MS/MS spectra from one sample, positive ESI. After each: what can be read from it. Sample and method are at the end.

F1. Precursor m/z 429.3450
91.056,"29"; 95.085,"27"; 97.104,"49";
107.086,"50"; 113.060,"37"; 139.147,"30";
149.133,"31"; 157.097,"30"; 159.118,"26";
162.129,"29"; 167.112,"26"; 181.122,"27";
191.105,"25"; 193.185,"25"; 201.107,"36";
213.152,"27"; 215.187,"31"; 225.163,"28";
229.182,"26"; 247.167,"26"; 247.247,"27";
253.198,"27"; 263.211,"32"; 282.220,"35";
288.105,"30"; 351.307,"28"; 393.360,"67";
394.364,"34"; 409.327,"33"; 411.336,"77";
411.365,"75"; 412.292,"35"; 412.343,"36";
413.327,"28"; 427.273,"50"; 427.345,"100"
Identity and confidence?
Mass differences fit H2O to 411.336. Small ions: 139.147 C10H19+. tR 451 s.

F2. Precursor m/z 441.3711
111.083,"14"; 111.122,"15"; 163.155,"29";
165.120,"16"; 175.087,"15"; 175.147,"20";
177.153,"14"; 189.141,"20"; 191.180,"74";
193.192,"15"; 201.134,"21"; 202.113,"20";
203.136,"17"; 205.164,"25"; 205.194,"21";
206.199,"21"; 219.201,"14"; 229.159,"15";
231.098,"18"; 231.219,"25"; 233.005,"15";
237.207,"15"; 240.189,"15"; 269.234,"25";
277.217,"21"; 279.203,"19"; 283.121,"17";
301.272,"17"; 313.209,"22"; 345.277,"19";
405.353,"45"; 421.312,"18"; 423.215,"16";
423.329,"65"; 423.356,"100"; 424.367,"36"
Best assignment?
Ion formula probably C30H49O2+. Some main peaks are unassigned, so the spectrum may be mixed. tR 452 s.

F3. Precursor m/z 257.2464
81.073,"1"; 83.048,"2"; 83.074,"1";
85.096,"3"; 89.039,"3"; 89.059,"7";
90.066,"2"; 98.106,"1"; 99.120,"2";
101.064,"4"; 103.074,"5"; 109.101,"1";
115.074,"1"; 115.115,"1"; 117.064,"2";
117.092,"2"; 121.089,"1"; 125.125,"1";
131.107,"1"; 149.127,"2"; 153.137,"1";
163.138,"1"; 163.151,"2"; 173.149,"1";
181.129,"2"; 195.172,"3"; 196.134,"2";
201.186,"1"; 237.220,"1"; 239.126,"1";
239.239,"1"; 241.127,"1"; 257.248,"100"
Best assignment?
Ion formula probably C16H33O2+. tR 454 s.

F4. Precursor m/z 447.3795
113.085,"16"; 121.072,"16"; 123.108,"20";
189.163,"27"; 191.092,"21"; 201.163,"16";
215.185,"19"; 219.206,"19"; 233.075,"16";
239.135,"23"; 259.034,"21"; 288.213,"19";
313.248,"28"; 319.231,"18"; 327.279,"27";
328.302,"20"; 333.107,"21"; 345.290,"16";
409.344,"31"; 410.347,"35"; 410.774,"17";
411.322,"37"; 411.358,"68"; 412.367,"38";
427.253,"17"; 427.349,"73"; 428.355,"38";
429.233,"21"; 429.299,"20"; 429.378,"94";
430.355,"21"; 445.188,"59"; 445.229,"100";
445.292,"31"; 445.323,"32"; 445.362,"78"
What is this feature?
Ion formula probably C29H51O3+. A better scan would help confirm this. Some main peaks are unassigned, so the spectrum may be mixed. tR 455 s.

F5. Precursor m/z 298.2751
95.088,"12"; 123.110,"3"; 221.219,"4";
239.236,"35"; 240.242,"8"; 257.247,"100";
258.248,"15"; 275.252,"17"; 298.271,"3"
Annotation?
Composition C18H36NO2+; not identified further. A better scan would help confirm this. (p = 0.91). tR 455 s.
Peak assignments: m/z 298.271 precursor; m/z 257.247 C16H33O2+; m/z 239.236 C16H31O+

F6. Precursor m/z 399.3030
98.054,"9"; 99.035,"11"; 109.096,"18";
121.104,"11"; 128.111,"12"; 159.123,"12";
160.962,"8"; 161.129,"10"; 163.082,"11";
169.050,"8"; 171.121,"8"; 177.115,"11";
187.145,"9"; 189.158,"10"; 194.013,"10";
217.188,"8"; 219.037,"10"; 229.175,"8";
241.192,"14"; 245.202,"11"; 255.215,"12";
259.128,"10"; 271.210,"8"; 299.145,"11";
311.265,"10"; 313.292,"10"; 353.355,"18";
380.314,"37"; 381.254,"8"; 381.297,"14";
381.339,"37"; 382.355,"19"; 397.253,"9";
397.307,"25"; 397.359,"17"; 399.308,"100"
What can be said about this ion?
Mass differences fit H2O to 381.297. tR 455 s.

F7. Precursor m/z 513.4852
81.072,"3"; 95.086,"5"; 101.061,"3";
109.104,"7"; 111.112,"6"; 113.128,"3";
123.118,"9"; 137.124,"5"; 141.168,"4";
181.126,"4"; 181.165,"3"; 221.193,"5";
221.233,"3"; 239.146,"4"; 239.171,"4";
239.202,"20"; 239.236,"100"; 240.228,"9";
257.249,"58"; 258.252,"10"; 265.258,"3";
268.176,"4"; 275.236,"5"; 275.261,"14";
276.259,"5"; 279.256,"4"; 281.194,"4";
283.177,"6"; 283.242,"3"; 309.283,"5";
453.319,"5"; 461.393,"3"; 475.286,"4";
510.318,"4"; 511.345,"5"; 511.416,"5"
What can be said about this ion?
Ion formula probably C32H65O4+. (p = 0.81). tR 456 s.
Peak assignments: m/z 275.261 C16H35O3+; m/z 275.236 C19H31O+; m/z 257.249 C16H33O2+; m/z 239.236 C16H31O+; m/z 239.202 C15H27O2+; m/z 123.118 C9H15+; m/z 95.086 C7H11+

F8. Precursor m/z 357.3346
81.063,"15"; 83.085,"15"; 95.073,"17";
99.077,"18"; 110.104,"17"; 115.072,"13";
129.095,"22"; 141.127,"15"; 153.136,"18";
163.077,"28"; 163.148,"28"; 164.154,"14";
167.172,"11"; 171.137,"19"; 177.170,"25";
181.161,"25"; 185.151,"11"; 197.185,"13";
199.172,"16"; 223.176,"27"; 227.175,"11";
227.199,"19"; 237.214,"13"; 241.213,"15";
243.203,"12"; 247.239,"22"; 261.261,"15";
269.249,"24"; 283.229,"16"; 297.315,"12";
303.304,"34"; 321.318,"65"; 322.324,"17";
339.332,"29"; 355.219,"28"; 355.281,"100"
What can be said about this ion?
Ion formula probably C22H45O3+. A better scan would help confirm this. Some main peaks are unassigned, so the spectrum may be mixed. tR 458 s.

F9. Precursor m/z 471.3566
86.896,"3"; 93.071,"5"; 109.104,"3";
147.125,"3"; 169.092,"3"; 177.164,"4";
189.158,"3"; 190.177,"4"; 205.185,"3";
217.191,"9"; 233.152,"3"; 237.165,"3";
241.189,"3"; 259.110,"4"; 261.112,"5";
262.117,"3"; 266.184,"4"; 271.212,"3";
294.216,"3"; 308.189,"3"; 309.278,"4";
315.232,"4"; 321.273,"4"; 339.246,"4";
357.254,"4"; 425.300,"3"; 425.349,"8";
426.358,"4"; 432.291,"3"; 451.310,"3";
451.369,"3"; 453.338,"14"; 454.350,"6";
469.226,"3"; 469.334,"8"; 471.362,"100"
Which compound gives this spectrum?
Ion formula probably C29H47N2O3+. This ion alone may not settle the call. tR 460 s.

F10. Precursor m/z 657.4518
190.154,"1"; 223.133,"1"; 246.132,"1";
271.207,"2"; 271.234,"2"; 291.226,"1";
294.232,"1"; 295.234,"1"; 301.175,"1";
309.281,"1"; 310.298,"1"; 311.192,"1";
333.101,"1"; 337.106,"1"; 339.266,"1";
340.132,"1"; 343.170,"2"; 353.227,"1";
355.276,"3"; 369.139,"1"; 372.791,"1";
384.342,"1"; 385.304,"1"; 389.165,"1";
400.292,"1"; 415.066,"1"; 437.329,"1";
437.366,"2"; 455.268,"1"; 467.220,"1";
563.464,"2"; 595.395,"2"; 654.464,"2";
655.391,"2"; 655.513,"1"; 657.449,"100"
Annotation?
Composition C34H66NaO10+; not identified further. This ion alone may not settle the call. tR 460 s.

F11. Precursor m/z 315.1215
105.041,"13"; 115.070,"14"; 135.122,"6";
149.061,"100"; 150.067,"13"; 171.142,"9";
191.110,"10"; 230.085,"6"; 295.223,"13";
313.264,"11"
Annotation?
[M+H]+ of C18H18O5, probably Diethylene glycol dibenzoate, O=C(OCCOCCOC(=O)c1ccccc1)c1ccccc1. A better scan would help confirm this. (p = 0.87). tR 460 s.
Chance of each structure for C18H18O5 [M+H]+: Diethylene glycol dibenzoate, O=C(OCCOCCOC(=O)c1ccccc1)c1ccccc1, p=0.87; none of these, p=0.13
Peak assignments: m/z 149.061 C9H9O2+

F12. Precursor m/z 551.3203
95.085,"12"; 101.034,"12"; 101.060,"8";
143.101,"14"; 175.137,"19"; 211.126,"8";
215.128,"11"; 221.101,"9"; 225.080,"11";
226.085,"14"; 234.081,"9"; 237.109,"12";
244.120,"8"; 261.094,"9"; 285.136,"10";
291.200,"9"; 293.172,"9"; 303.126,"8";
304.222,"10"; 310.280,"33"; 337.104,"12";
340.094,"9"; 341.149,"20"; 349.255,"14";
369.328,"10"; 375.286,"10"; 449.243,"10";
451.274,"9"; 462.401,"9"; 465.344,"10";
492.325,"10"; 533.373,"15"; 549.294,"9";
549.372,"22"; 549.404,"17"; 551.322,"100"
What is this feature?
Ion formula probably C28H48NaO9+. This ion alone may not settle the call. tR 461 s.

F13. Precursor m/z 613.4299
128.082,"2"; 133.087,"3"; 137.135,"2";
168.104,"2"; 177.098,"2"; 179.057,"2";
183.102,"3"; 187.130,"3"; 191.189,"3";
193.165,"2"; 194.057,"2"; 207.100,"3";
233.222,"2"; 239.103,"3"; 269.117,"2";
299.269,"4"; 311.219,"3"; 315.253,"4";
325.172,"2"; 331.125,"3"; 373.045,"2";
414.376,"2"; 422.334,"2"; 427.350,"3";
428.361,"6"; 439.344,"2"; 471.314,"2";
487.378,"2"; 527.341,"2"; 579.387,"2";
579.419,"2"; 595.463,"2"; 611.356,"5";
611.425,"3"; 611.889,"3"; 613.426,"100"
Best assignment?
Ion formula probably C32H62NaO9+. This ion alone may not settle the call. tR 462 s.

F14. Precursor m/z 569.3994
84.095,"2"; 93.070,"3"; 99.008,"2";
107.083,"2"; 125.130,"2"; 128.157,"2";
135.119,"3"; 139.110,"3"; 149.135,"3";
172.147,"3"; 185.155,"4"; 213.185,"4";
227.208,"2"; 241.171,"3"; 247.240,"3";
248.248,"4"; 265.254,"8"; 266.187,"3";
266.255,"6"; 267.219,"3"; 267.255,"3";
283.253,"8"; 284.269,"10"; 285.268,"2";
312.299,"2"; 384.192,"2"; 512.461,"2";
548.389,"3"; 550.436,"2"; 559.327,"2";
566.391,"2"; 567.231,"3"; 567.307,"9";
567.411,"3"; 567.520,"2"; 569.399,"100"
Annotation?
Ion formula probably C30H58NaO8+. This ion alone may not settle the call. tR 462 s.

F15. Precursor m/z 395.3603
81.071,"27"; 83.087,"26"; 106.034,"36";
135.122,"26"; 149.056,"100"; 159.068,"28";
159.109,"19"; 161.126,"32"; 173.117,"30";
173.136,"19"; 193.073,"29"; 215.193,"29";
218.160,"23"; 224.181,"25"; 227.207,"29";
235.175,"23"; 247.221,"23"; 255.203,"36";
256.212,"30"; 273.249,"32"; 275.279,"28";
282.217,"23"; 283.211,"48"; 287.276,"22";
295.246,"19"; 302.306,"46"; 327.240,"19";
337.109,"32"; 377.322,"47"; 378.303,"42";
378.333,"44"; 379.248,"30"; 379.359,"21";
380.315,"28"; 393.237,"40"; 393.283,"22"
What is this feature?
Mass differences fit NH3 to 378.333. Small ions: 83.087 C6H11+, 81.071 C6H9+. tR 464 s.

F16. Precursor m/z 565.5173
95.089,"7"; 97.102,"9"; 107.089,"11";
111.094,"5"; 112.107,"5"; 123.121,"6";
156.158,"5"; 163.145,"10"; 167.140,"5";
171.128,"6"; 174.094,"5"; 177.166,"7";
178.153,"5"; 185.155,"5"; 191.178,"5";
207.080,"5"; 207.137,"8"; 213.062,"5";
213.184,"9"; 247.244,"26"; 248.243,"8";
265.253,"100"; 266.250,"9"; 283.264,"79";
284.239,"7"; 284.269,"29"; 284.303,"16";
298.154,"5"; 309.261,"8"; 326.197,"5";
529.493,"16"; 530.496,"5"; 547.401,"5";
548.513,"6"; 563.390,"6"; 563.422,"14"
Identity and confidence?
Composition C36H69O4+; not identified further. A better scan would help confirm this. (p = 0.95). tR 465 s.
Peak assignments: m/z 529.493 C36H65O2+; m/z 309.261 C23H33+; m/z 283.264 C18H35O2+; m/z 265.253 C18H33O+; m/z 247.244 C18H31+; m/z 213.184 C13H25O2+; m/z 207.137 C13H19O2+; m/z 191.178 C14H23+; m/z 185.155 C11H21O2+; m/z 177.166 C13H21+; m/z 97.102 C7H13+

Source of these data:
Organism: Homo sapiens
Mass spectrometer: maXis
Study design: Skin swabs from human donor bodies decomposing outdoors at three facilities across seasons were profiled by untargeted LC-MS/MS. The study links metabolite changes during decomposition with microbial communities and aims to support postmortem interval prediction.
Material: skin swab
Method: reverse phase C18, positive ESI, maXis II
Treatment: decomposition of donor body outdoors
Extract: 80% methanol
Clinical group: deceased
Title: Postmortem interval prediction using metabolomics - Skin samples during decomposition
